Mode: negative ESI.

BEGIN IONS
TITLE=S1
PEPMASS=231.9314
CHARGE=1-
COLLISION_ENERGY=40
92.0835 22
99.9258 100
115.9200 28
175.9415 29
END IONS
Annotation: Probably not a sample metabolite as such: iron adduct ion, FeC5H4O7-. (p = 0.52). RT 724 s.

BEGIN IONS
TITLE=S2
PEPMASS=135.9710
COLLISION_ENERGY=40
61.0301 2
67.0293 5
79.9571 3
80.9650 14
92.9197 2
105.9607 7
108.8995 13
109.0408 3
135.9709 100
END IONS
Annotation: C2H2NO4S-; most likely C2H3NO4S as [M-H]-. No structure assigned. RT 725 s.

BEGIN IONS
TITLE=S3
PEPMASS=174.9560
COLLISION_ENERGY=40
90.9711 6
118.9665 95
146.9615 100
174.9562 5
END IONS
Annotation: Probably not a sample metabolite as such: calcium adduct ion, CaC3H3O6-. (p = 0.89). RT 725 s.

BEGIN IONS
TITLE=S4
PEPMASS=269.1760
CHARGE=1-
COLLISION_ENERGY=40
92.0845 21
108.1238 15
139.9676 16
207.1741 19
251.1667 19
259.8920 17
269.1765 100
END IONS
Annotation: Ion formula probably C15H25O4-. RT 725 s.

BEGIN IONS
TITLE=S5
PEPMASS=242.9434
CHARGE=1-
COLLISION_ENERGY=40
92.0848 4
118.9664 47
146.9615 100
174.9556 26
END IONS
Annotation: Likely inorganic or metal-containing ion. (p = 0.80). RT 726 s.

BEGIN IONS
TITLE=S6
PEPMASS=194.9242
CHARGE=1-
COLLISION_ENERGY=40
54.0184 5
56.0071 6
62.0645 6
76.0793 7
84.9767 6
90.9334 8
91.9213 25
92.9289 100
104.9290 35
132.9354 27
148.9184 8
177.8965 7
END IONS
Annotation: Likely inorganic or metal-containing ion. (p = 0.80). RT 726 s.

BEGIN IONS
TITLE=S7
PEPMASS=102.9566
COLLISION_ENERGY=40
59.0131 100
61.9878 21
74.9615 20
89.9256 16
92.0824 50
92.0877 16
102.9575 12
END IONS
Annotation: Likely inorganic or metal-containing ion. A better scan would help confirm this. (p = 0.78). RT 727 s.

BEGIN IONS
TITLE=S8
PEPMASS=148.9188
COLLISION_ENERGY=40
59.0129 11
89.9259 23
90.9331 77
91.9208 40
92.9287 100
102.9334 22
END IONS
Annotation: Likely inorganic or metal-containing ion. (p = 0.80). RT 727 s.

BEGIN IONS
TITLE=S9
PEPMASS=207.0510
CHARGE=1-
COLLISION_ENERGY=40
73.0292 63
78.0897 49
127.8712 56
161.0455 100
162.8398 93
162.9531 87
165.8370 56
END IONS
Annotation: Ion formula C7H11O7-; adduct and structure open. Some main peaks are unassigned, so the spectrum may be mixed. RT 728 s.

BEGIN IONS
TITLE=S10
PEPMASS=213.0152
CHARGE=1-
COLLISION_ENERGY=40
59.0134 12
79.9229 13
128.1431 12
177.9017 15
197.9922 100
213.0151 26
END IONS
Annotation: C7H5N2O6-; most likely C7H6N2O6 as [M-H]-. No structure assigned. (p = 0.70). RT 728 s.
Structure candidates for C7H6N2O6 [M-H]-, most likely first: 2-Methoxy-4,6-dinitrophenol, COc1cc([N+](=O)[O-])cc([N+](=O)[O-])c1O 0.13; 3,5-dinitroguaiacol, COc1c(O)cc([N+](=O)[O-])cc1[N+](=O)[O-] 0.06; 4-methoxy-2,6-dinitrophenol, COc1cc([N+](=O)[O-])c(O)c([N+](=O)[O-])c1 0.05; 2-methoxy-3,4-dinitrophenol, COc1c(O)ccc([N+](=O)[O-])c1[N+](=O)[O-] 0.03; something else 0.73

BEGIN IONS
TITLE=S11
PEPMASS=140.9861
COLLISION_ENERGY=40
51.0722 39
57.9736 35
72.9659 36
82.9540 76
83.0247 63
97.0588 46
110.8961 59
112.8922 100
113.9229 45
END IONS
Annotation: Likely inorganic or metal-containing ion. A better scan would help confirm this. (p = 0.78). RT 729 s.

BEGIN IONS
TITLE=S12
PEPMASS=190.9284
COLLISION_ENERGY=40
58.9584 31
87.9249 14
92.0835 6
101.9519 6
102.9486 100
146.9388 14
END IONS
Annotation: Likely inorganic or metal-containing ion. (p = 0.80). RT 729 s.

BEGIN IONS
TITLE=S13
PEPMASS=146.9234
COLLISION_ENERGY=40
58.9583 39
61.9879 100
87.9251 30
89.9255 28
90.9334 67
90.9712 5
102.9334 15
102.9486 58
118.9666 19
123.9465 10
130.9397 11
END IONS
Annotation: Likely inorganic or metal-containing ion. (p = 0.80) The spectrum may be mixed. RT 731 s.

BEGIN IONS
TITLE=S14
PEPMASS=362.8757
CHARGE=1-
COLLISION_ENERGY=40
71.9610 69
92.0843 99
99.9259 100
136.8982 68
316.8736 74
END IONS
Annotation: Likely inorganic or metal-containing ion. (p = 0.65). RT 732 s.

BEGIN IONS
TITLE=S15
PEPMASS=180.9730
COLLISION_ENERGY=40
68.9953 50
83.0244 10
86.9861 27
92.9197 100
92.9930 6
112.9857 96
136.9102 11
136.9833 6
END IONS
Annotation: Ion formula C3HF3NaO4-; adduct and structure open. This ion alone may not settle the call. (p = 0.93). RT 732 s.
Peak formulas, by exact mass: 136.9833 C2HF3NaO2- (loss of CO2); 112.9857 C2F3O2- (loss of CHNaO2); 86.9861 CHFNaO2- (loss of C2F2O2); 68.9953 CF3- (loss of C2HNaO4)

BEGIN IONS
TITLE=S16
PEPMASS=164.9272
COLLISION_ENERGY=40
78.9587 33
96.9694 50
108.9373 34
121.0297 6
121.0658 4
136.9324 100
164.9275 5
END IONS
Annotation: Likely inorganic or metal-containing ion. (p = 0.80). RT 732 s.

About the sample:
Organism or sample type: Canis lupus familiaris
Instrument: Thermo Q Exactive Orbitrap
Material: serum
Run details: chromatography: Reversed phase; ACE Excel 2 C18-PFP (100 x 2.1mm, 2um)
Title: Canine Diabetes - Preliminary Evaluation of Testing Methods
